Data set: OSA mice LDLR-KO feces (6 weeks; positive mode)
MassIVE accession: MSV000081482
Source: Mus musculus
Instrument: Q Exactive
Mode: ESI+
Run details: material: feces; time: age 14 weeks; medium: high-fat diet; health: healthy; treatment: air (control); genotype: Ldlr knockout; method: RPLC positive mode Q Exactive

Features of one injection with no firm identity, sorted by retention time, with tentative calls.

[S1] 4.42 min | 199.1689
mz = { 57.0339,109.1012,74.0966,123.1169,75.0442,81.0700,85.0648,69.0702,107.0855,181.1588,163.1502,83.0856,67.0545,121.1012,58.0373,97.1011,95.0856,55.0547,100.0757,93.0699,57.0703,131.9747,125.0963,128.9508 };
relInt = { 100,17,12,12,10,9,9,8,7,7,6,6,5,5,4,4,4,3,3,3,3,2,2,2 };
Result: Ion C12H23O2+, likely [M+H]+ of C12H22O2; structure open. Confidence 0.81.
Peak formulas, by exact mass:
  181.1588: C12H21O+ loss of H2O
  123.1169: C9H15+ loss of C3H8O2
  121.1012: C9H13+ loss of C3H10O2
  109.1012: C8H13+ loss of C4H10O2
  107.0855: C8H11+ loss of C4H12O2
  97.1011: C7H13+ loss of C5H10O2
  85.0648: C5H9O+ loss of C7H14O
  83.0856: C6H11+ loss of C6H12O2
  81.0700: C6H9+ loss of C6H14O2
  75.0442: C3H7O2+ loss of C9H16
  69.0702: C5H9+ loss of C7H14O2
  67.0545: C5H7+ loss of C7H16O2
  57.0339: C3H5O+ loss of C9H18O

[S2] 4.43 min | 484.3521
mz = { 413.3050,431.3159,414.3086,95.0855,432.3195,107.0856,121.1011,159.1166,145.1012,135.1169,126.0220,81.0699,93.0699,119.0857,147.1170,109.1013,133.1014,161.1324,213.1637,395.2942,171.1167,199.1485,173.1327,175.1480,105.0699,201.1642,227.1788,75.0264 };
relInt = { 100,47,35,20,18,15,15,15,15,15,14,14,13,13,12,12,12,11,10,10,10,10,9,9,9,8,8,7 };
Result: By mass alone: 173.1327 C13H17+, 171.1167 C13H15+, 161.1324 C12H17+, 159.1166 C12H15+, 147.1170 C11H15+, 145.1012 C11H13+, 135.1169 C10H15+, 133.1014 C10H13+, 121.1011 C9H13+, 119.0857 C9H11+, 109.1013 C8H13+, 107.0856 C8H11+, 105.0699 C8H9+, 95.0855 C7H11+, 93.0699 C7H9+, 81.0699 C6H9+. Formula candidates: C29H46N3O3+ (100% of fragment height). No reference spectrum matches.

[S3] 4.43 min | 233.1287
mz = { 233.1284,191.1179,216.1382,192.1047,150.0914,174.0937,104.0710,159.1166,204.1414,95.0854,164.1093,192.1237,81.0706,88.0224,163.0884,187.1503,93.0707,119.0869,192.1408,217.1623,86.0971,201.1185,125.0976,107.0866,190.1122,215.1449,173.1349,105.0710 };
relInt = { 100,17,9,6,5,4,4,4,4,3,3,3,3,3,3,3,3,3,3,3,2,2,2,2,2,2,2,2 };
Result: The ion is C13H17N2O2+. A better scan would help confirm this.

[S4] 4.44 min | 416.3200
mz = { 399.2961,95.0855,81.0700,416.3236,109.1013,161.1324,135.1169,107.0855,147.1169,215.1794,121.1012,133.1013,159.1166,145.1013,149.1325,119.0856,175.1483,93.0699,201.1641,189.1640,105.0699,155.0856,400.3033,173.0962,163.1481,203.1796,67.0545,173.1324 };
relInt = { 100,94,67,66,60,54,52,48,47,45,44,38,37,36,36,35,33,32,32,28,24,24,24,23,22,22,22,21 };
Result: Mass differences fit NH3 to 399.2961. By mass alone: 173.1324 C13H17+, 163.1481 C12H19+, 161.1324 C12H17+, 159.1166 C12H15+, 155.0856 C12H11+, 149.1325 C11H17+, 147.1169 C11H15+, 145.1013 C11H13+, 135.1169 C10H15+, 133.1013 C10H13+, 121.1012 C9H13+, 119.0856 C9H11+, 109.1013 C8H13+, 107.0855 C8H11+, 105.0699 C8H9+, 95.0855 C7H11+, 93.0699 C7H9+, 81.0700 C6H9+, 67.0545 C5H7+. No formula scored well. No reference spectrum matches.

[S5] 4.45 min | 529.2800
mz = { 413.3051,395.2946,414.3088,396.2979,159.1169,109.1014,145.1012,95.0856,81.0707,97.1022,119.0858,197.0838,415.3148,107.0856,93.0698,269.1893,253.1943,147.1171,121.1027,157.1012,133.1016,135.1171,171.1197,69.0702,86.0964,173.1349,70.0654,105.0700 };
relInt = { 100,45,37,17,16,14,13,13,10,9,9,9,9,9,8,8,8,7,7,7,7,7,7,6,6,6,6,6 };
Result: The ion is C27H45O8S+.

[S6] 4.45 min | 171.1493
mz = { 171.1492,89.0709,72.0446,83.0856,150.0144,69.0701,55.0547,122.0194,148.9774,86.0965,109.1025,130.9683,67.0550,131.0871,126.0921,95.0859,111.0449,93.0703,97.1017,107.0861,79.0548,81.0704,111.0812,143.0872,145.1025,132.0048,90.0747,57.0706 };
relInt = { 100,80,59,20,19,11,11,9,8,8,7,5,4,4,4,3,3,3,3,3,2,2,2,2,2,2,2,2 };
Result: Tentatively 3-Cyclohexyl-1,1-dimethylurea, CN(C)C(=O)NC1CCCCC1 (C9H18N2O, [M+H]+). Confidence 0.62.
Peak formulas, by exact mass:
  171.1492: C9H19N2O+ (precursor)
  126.0921: C7H12NO+ loss of C2H7N
  95.0859: C7H11+ loss of C2H8N2O
  89.0709: C3H9N2O+ loss of C6H10
  86.0965: C5H12N+ loss of C4H7NO
  83.0856: C6H11+ loss of C3H8N2O
  72.0446: C3H6NO+ loss of C6H13N
  69.0701: C5H9+ loss of C4H10N2O
  67.0550: C5H7+ loss of C4H12N2O
  55.0547: C4H7+ loss of C5H12N2O
Possible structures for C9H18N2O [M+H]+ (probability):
  3-Cyclohexyl-1,1-dimethylurea, CN(C)C(=O)NC1CCCCC1, p=62%
  not listed, p=38%

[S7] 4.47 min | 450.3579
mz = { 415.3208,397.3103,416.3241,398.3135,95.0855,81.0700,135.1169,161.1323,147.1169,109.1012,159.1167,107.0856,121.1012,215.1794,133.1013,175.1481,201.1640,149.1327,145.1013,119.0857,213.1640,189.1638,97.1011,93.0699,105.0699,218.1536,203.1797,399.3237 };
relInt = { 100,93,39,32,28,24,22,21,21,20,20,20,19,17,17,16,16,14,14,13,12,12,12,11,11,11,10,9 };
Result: Ion C27H48NO4+, likely [M+NH4]+ of C27H44O4; structure open. Likely class: Steroids and steroid derivatives. Confidence 0.88.
Peak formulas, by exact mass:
  415.3208: C27H43O3+ loss of H2O + NH3
  397.3103: C27H41O2+ loss of 2 H2O + NH3
  218.1536: C14H20NO+
  215.1794: C16H23+
  213.1640: C16H21+
  203.1797: C15H23+
  201.1640: C15H21+
  189.1638: C14H21+
  175.1481: C13H19+
  161.1323: C12H17+
  159.1167: C12H15+
  149.1327: C11H17+
  147.1169: C11H15+
  145.1013: C11H13+
  135.1169: C10H15+
  133.1013: C10H13+
  121.1012: C9H13+
  119.0857: C9H11+
  109.1012: C8H13+
  107.0856: C8H11+
  105.0699: C8H9+
  97.1011: C7H13+
  95.0855: C7H11+
  93.0699: C7H9+
  81.0700: C6H9+
Possible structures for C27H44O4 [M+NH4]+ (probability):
  3beta,7alpha-Dihydroxy-5-cholestenoate, CC(CCCC(C)C1CCC2C3C(O)C=C4CC(O)CCC4(C)C3CCC12C)C(=O)O, p=17%
  CC(CCCC(C)C1CCC2C3=CCC4CC(O)CCC4(C)C3CC(O)C21C)C(=O)O (in silico), p=3%
  not listed, p=80%

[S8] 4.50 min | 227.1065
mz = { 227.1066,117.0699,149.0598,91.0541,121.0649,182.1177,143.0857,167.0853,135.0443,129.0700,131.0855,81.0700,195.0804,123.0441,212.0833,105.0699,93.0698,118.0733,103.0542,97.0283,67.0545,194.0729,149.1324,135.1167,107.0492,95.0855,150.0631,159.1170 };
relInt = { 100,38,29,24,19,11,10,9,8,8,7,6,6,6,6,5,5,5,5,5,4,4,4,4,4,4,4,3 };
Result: Tentatively Pinosylvin methyl ether, COc1cc(O)cc(C=Cc2ccccc2)c1 (C15H14O2, [M+H]+). Confidence 0.55.
Peak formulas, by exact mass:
  227.1066: C15H15O2+ (precursor)
  212.0833: C14H12O2+•
  195.0804: C14H11O+ loss of CH4O
  194.0729: C14H10O+•
  167.0853: C13H11+ loss of C2H4O2
  149.0598: C9H9O2+ loss of C6H6
  143.0857: C11H11+ loss of C4H4O2
  135.0443: C8H7O2+ loss of C7H8
  131.0855: C10H11+ loss of C5H4O2
  129.0700: C10H9+ loss of C5H6O2
  123.0441: C7H7O2+ loss of C8H8
  121.0649: C8H9O+ loss of C7H6O
  117.0699: C9H9+ loss of C6H6O2
  107.0492: C7H7O+ loss of C8H8O
  105.0699: C8H9+ loss of C7H6O2
  103.0542: C8H7+ loss of C7H8O2
  97.0283: C5H5O2+ loss of C10H10
  95.0855: C7H11+ loss of C8H4O2
  93.0698: C7H9+ loss of C8H6O2
  91.0541: C7H7+ loss of C8H8O2
  81.0700: C6H9+ loss of C9H6O2
  67.0545: C5H7+ loss of C10H8O2
Possible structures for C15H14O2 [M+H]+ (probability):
  Pinosylvin methyl ether, COc1cc(O)cc(C=Cc2ccccc2)c1, p=55%
  C=C1C(OC)=CC(=O)C1C=Cc1ccccc1, p=4%
  5-methoxy-2-[(E)-2-phenylethenyl]phenol, COc1ccc(C=Cc2ccccc2)c(O)c1, p=3%
  not listed, p=38%

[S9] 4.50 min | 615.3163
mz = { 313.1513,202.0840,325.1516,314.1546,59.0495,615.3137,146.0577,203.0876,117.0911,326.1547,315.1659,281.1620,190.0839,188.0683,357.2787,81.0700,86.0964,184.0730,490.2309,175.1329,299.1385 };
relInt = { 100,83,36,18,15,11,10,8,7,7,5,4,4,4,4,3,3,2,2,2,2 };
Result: Likely Urobilinogen, CCC1=C(C)C(Cc2[nH]c(Cc3[nH]c(CC4NC(=O)C(C)=C4CC)c(C)c3CCC(=O)O)c(CCC(=O)O)c2C)NC1=O (C33H44N4O6, [M+Na]+). Likely class: Tetrapyrroles and derivatives. Confidence 0.71.
Peak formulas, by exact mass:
  615.3137: C33H44N4NaO6+ (precursor)
  202.0840: C10H13NNaO2+
  190.0839: C9H13NNaO2+
  146.0577: C7H9NNaO+
  117.0911: C6H13O2+
  59.0495: C3H7O+
Possible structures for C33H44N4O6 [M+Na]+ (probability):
  Urobilinogen, CCC1=C(C)C(Cc2[nH]c(Cc3[nH]c(CC4NC(=O)C(C)=C4CC)c(C)c3CCC(=O)O)c(CCC(=O)O)c2C)NC1=O, p=71%
  CCC1=C(C)C(Cc2[nH]c(Cc3[nH]c(CC4NC(=O)C(CC)=C4C)c(C)c3CCC(=O)O)c(CCC(=O)O)c2C)NC1=O, p=8%
  not listed, p=21%

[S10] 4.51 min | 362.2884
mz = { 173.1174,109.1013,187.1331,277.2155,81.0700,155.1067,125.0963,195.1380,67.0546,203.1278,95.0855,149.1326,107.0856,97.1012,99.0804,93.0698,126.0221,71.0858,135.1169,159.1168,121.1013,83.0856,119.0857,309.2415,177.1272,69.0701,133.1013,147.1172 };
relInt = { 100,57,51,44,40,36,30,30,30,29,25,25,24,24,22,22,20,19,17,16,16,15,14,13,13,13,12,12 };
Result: Ion C19H40NO5+, likely [M+NH4]+ of C19H36O5; structure open. Confidence 0.97.
Peak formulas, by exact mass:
  309.2415: C19H33O3+ loss of 2 H2O + NH3
  277.2155: C18H29O2+ loss of CH11NO3
  203.1278: C10H19O4+ loss of C9H21NO
  195.1380: C12H19O2+ loss of C7H21NO3
  187.1331: C10H19O3+ loss of C9H21NO2
  177.1272: C12H17O+ loss of C7H23NO4
  173.1174: C9H17O3+ loss of C10H23NO2
  159.1168: C12H15+
  155.1067: C9H15O2+
  149.1326: C11H17+
  147.1172: C11H15+
  135.1169: C10H15+
  133.1013: C10H13+
  125.0963: C8H13O+
  121.1013: C9H13+
  119.0857: C9H11+
  109.1013: C8H13+
  107.0856: C8H11+
  99.0804: C6H11O+
  97.1012: C7H13+
  95.0855: C7H11+
  93.0698: C7H9+
  83.0856: C6H11+
  81.0700: C6H9+
  71.0858: C5H11+
  69.0701: C5H9+
  67.0546: C5H7+

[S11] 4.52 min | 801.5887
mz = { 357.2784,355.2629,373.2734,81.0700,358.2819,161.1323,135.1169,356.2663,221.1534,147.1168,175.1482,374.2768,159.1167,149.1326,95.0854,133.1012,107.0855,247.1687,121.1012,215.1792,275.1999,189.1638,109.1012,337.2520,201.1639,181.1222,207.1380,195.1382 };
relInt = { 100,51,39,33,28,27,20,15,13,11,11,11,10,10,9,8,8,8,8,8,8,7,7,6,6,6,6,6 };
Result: By mass alone: 161.1323 C12H17+, 159.1167 C12H15+, 149.1326 C11H17+, 147.1168 C11H15+, 135.1169 C10H15+, 133.1012 C10H13+, 121.1012 C9H13+, 109.1012 C8H13+, 107.0855 C8H11+, 95.0854 C7H11+, 81.0700 C6H9+. No formula scored well. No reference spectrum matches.

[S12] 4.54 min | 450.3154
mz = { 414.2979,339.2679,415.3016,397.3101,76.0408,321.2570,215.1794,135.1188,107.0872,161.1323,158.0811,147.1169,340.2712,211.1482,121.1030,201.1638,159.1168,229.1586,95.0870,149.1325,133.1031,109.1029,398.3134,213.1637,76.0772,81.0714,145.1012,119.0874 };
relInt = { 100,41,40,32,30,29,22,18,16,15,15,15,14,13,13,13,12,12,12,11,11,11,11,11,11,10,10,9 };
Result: By mass alone: 161.1323 C12H17+, 159.1168 C12H15+, 149.1325 C11H17+, 147.1169 C11H15+, 145.1012 C11H13+. No formula scored well. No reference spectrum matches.

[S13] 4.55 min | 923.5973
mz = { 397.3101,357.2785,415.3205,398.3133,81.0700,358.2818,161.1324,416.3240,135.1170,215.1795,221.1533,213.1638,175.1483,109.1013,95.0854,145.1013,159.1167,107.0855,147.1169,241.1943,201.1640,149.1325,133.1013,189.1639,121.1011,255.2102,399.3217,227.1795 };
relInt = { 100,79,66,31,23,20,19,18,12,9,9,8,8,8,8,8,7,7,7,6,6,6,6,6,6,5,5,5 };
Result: By mass alone: 161.1324 C12H17+, 159.1167 C12H15+, 149.1325 C11H17+, 147.1169 C11H15+, 145.1013 C11H13+, 135.1170 C10H15+, 133.1013 C10H13+, 121.1011 C9H13+, 109.1013 C8H13+, 107.0855 C8H11+, 95.0854 C7H11+, 81.0700 C6H9+. No formula scored well. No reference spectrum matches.

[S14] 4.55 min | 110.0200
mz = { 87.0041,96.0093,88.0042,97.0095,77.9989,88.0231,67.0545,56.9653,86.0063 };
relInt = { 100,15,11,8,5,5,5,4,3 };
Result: Likely magnesium adduct ion: MgC2H4N3O+. A better scan would help confirm this. Confidence 0.89.

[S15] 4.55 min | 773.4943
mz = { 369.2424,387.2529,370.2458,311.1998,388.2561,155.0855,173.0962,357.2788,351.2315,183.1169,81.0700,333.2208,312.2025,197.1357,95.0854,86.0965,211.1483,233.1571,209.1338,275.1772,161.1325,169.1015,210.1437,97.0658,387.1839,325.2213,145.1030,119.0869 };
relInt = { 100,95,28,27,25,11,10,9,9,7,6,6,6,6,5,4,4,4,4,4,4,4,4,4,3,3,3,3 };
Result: Best ion formula, uncertain: C48H69O8+. Confidence 0.69.
Peak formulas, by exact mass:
  387.2529: C24H35O4+
  369.2424: C24H33O3+
  357.2788: C24H37O2+
  351.2315: C24H31O2+
  333.2208: C24H29O+
  311.1998: C21H27O2+
  211.1483: C16H19+
  183.1169: C14H15+
  173.0962: C12H13O+
  155.0855: C12H11+
  95.0854: C7H11+
  81.0700: C6H9+

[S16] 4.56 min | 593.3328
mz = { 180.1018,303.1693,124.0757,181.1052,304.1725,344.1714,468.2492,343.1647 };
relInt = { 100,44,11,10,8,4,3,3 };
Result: Tentatively Urobilinogen, CCC1=C(C)C(Cc2[nH]c(Cc3[nH]c(CC4NC(=O)C(C)=C4CC)c(C)c3CCC(=O)O)c(CCC(=O)O)c2C)NC1=O (C33H44N4O6, [M+H]+). Likely class: Tetrapyrroles and derivatives. Confidence 0.65.
Peak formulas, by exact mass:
  303.1693: C17H23N2O3+
  180.1018: C10H14NO2+
  124.0757: C7H10NO+
Possible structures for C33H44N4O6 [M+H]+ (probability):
  Urobilinogen, CCC1=C(C)C(Cc2[nH]c(Cc3[nH]c(CC4NC(=O)C(C)=C4CC)c(C)c3CCC(=O)O)c(CCC(=O)O)c2C)NC1=O, p=65%
  CCC1=C(C)C(Cc2[nH]c(Cc3[nH]c(CC4NC(=O)C(CC)=C4C)c(C)c3CCC(=O)O)c(CCC(=O)O)c2C)NC1=O, p=6%
  not listed, p=29%

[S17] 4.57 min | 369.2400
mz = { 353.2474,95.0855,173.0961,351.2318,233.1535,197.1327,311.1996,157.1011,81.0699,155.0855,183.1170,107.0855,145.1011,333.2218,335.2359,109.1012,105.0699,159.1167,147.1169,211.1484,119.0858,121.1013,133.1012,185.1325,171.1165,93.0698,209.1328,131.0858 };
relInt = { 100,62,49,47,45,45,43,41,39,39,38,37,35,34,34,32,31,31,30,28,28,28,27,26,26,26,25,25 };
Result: Mass differences fit H2O to 351.2318. Formula candidates: C24H33O3+ (100% of fragment height); C22H34NaO3+ (95% of fragment height). Assuming C24H33O3+: assigned ions: 351.2318 C24H31O2+, 333.2218 C24H29O+, 311.1996 C21H27O2+, 233.1535 C15H21O2+, 211.1484 C16H19+, 209.1328 C16H17+, 197.1327 C15H17+, 185.1325 C14H17+, 183.1170 C14H15+, 173.0961 C12H13O+, 171.1165 C13H15+, 159.1167 C12H15+, 157.1011 C12H13+, 155.0855 C12H11+, 147.1169 C11H15+, 145.1011 C11H13+, 133.1012 C10H13+, 131.0858 C10H11+, 121.1013 C9H13+, 119.0858 C9H11+, 109.1012 C8H13+, 107.0855 C8H11+, 105.0699 C8H9+, 95.0855 C7H11+, 93.0698 C7H9+, 81.0699 C6H9+. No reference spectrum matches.

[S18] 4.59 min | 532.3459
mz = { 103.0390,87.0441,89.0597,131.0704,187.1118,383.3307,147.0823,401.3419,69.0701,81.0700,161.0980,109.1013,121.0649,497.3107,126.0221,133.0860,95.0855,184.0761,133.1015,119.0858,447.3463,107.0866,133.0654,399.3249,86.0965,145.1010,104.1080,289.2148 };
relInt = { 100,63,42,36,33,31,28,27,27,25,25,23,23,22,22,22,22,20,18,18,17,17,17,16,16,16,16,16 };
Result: Mass differences fit H2O + NH3 to 497.3107. By mass alone: 145.1010 C11H13+, 133.1015 C10H13+, 119.0858 C9H11+, 109.1013 C8H13+, 107.0866 C8H11+, 104.1080 C5H14NO+, 103.0390 C4H7O3+, 95.0855 C7H11+, 89.0597 C4H9O2+, 87.0441 C4H7O2+, 86.0965 C5H12N+, 81.0700 C6H9+, 69.0701 C5H9+. Commonly read as 104.1080 (choline), 89.0597 (polyethylene glycol unit), though other structures fit. No formula scored well. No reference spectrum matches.

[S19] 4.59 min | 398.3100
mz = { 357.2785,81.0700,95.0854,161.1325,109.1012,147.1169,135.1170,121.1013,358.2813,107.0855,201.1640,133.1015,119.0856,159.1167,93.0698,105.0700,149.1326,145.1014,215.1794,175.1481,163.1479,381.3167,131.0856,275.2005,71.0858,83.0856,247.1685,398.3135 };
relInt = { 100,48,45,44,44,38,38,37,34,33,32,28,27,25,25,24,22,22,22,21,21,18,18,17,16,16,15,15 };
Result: By mass alone: 163.1479 C12H19+, 161.1325 C12H17+, 159.1167 C12H15+, 149.1326 C11H17+, 147.1169 C11H15+, 145.1014 C11H13+, 135.1170 C10H15+, 133.1015 C10H13+, 131.0856 C10H11+, 121.1013 C9H13+, 119.0856 C9H11+, 109.1012 C8H13+, 107.0855 C8H11+, 105.0700 C8H9+, 95.0854 C7H11+, 93.0698 C7H9+, 83.0856 C6H11+, 81.0700 C6H9+, 71.0858 C5H11+. No formula scored well. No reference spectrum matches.
